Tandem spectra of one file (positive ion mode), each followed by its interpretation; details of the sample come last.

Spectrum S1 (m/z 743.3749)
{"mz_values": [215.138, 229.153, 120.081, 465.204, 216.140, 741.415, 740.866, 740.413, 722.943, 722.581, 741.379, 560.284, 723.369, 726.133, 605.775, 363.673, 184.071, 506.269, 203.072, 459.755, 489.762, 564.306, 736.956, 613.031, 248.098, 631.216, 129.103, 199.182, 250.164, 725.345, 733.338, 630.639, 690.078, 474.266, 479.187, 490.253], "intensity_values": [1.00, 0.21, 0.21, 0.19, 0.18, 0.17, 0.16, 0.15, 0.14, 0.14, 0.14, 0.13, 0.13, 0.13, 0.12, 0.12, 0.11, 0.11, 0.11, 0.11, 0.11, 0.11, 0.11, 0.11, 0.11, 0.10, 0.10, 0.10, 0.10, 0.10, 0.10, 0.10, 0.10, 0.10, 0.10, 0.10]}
Mass differences fit HF to 723.369. By mass alone: 120.081 C8H10N+. Formula: undetermined. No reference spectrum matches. Elutes at 4.5 min.

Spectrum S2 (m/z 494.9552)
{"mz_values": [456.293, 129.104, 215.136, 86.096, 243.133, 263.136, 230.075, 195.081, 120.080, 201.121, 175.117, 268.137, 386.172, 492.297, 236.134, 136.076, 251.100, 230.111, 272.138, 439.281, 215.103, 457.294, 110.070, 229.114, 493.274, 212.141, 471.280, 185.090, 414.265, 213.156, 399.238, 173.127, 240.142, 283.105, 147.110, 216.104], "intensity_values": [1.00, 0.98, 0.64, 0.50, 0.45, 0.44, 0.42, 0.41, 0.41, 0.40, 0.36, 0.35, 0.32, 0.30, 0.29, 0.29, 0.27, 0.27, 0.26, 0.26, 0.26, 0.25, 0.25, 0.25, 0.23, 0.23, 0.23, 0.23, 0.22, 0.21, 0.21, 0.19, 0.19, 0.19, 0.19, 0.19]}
By mass alone: 136.076 C8H10NO+, 120.080 C8H10N+, 86.096 C5H12N+. Formula: undetermined. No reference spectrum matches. Elutes at 3.1 min.

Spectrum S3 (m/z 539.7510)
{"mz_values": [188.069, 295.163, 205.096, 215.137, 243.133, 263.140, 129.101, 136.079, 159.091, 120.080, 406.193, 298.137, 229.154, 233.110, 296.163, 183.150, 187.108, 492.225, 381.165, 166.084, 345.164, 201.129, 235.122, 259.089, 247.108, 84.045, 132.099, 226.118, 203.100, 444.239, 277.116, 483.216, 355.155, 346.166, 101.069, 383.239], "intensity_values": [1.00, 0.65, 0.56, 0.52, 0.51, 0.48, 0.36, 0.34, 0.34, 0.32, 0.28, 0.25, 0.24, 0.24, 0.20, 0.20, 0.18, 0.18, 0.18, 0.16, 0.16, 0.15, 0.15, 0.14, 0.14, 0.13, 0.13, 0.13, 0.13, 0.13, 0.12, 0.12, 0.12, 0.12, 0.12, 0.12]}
By mass alone: 101.069 C4H9N2O+, 84.045 C4H6NO+. Formula: undetermined. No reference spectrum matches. Elutes at 3.8 min.

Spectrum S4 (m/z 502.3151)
{"mz_values": [133.101, 149.095, 171.101, 134.106, 361.278, 111.080, 91.052, 153.087, 281.174, 109.064, 172.103, 193.117, 127.083, 177.090, 150.102, 147.079, 105.071, 79.054, 143.083, 79.070, 222.042, 187.115, 202.161, 337.206, 299.225, 135.086, 82.063, 108.087, 119.083, 97.063, 136.079, 124.012, 178.104, 195.115, 339.280, 145.084], "intensity_values": [1.00, 0.49, 0.27, 0.14, 0.14, 0.14, 0.13, 0.12, 0.11, 0.10, 0.09, 0.08, 0.08, 0.07, 0.07, 0.07, 0.07, 0.06, 0.06, 0.06, 0.06, 0.05, 0.05, 0.05, 0.05, 0.05, 0.05, 0.05, 0.05, 0.04, 0.04, 0.04, 0.04, 0.04, 0.04, 0.04], "assignment": ["C10H13+", "C10H13O+", "C9H15O3+", "", "", "C7H11O+", "", "", "C16H25O4+", "C7H9O+", "", "", "", "C11H13O2+", "", "C10H11O+", "", "C6H7+", "", "", "", "", "", "", "", "", "", "", "", "", "", "", "", "C15H15+", "", "C7H13O3+"]}
[M+NH4]+ of C29H40O6, probably CCCc1ccc(C2OC(C(O)CO)C3OC(c4ccc(CCC)cc4)OC(CCC)C3O2)cc1. Elutes at 8.0 min.
Ranked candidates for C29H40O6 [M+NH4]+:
CCCc1ccc(C2OC(C(O)CO)C3OC(c4ccc(CCC)cc4)OC(CCC)C3O2)cc1, p=0.87
something else, p=0.13

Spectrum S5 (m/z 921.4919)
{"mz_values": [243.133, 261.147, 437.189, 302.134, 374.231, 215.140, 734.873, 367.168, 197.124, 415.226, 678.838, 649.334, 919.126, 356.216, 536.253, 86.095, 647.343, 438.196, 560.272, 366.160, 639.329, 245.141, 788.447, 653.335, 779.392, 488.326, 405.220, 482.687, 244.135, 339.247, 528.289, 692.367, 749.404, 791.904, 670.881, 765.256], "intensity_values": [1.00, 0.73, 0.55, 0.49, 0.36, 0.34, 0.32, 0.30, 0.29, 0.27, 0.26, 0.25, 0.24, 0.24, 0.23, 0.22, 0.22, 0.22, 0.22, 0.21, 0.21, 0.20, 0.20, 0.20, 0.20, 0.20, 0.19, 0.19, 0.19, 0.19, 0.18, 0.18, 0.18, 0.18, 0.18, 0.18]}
By mass alone: 86.095 C5H12N+. Formula: undetermined. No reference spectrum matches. Elutes at 6.0 min.

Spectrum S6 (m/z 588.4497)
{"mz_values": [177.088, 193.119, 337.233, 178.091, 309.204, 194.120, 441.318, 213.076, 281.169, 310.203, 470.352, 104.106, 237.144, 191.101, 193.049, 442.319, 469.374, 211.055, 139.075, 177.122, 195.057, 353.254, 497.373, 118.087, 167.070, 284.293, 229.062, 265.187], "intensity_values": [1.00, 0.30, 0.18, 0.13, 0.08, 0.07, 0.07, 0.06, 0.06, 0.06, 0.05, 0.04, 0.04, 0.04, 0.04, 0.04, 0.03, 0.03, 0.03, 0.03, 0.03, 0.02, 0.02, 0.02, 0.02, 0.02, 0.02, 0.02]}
Tentative composition C32H62NO8+. This scan alone may not settle the call. Some main peaks are unassigned, so the spectrum may be mixed. Elutes at 10.2 min.

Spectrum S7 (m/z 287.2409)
{"mz_values": [100.074, 101.077, 171.144, 84.079, 112.111, 129.102], "intensity_values": [1.00, 0.11, 0.10, 0.10, 0.08, 0.05], "assignment": ["C5H10NO+", "", "", "C5H10N+", "C7H14N+", "C6H13N2O+"]}
Tentatively N1,N12-Diacetylspermine, CC(=O)NCCCNCCCCNCCCNC(C)=O (C14H30N4O2, [M+H]+). Elutes at 0.3 min.
Ranked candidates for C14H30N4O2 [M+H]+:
N1,N12-Diacetylspermine, CC(=O)NCCCNCCCCNCCCNC(C)=O, p=0.68
something else, p=0.32

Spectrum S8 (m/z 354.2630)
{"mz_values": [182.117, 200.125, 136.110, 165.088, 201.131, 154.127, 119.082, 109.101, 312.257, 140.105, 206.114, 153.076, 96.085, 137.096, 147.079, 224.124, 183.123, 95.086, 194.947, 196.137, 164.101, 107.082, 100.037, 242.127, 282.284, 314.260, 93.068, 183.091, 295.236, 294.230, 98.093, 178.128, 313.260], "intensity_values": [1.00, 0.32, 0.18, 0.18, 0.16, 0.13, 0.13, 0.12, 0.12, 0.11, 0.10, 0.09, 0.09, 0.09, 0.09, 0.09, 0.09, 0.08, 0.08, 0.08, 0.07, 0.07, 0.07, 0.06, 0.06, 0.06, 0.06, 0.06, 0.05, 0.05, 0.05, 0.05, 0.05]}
C20H36NO4+; most likely C20H35NO4 as [M+H]+. No structure assigned. Some main peaks are unassigned, so the spectrum may be mixed. Elutes at 7.0 min.

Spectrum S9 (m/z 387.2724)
{"mz_values": [205.132, 120.080, 178.120, 136.075, 185.103, 223.139, 121.082, 170.061, 110.071, 148.089, 231.115, 292.797, 253.110, 86.096, 129.102, 321.133, 151.079, 159.087, 226.082, 119.046, 233.122, 160.078, 222.107, 281.071, 206.136, 112.093, 188.100, 262.113, 137.079, 167.014, 227.092, 83.055, 102.055, 243.172, 304.069, 203.034], "intensity_values": [1.00, 0.56, 0.34, 0.20, 0.20, 0.15, 0.14, 0.14, 0.12, 0.11, 0.11, 0.11, 0.11, 0.10, 0.10, 0.10, 0.10, 0.10, 0.10, 0.10, 0.10, 0.10, 0.10, 0.10, 0.09, 0.09, 0.09, 0.09, 0.08, 0.08, 0.08, 0.08, 0.08, 0.08, 0.08, 0.08], "assignment": ["", "C8H10N+", "C9H17NNaO+", "C8H10NO+", "", "", "", "", "C5H8N3+", "", "", "", "", "C5H12N+", "C6H13N2O+", "", "", "", "", "C6H8NaO+", "", "", "", "", "", "", "", "", "", "", "", "", "C4H8NO2+", "", "", ""]}
Tentative composition C20H36N4NaO2+. This scan alone may not settle the call. Elutes at 4.1 min.

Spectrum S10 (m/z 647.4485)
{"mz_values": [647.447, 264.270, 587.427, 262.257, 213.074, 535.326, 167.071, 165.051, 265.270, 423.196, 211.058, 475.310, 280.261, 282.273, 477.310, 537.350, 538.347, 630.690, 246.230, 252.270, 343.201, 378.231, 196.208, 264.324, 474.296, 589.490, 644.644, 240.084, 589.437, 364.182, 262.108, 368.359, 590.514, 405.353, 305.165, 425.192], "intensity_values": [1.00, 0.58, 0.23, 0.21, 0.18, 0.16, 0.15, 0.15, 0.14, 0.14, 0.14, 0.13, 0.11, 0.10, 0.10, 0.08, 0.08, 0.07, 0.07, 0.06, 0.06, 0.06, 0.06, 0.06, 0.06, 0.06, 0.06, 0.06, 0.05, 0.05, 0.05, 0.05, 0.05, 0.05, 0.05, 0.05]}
Tentative composition C36H64NaO8+. This scan alone may not settle the call. Elutes at 11.3 min.

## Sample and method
Organism: Homo sapiens
Instrument: maXis
Extract: ethyl acetate and methanol
Clinical group: cystic fibrosis
Material: sputum
Method: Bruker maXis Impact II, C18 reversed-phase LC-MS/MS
Data set: Longitudinal CF Sputum Samples
MassIVE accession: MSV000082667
